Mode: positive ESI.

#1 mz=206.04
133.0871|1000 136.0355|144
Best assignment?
Reads as inorganic or metal-containing ion. This scan alone may not settle the call. Confidence 0.78. tR 2.4 min.

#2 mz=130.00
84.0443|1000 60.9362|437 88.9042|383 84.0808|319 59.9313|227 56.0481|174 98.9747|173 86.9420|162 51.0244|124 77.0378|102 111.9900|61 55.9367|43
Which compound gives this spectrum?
Reads as inorganic or metal-containing ion. This scan alone may not settle the call. Confidence 0.78. tR 2.4 min.

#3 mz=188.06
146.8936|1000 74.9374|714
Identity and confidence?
Reads as inorganic or metal-containing ion. This scan alone may not settle the call. Confidence 0.78. tR 2.2 min.

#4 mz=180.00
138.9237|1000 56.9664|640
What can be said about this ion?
Reads as inorganic or metal-containing ion. This scan alone may not settle the call. Confidence 0.78. tR 2.2 min.

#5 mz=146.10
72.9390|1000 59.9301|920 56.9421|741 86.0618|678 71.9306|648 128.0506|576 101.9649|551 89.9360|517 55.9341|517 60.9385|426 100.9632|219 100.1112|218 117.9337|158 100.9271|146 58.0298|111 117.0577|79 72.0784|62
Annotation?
Reads as inorganic or metal-containing ion. Confidence 0.80. tR 2.1 min.

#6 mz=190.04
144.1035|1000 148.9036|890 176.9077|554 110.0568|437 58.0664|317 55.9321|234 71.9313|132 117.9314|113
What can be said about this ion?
Reads as inorganic or metal-containing ion. This scan alone may not settle the call. Confidence 0.78. tR 2.1 min.

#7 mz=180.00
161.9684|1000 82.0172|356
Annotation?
Reads as inorganic or metal-containing ion. Confidence 0.80. tR 2.4 min.

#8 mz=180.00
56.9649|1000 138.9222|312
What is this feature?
Reads as inorganic or metal-containing ion. This scan alone may not settle the call. Confidence 0.78. tR 2.3 min.

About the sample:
Organism or sample type: Mus musculus
Acquired on: ABI Sciex 5600 TripleTOF
This injection: genotype: Ahr heterozygous (Ahr+/-); treatment: none (chow diet); material: serum; chromatography: Reversed phase; ACQUITY UPLC BEH C18 (100 x 2.1mm,1.7um)
Title: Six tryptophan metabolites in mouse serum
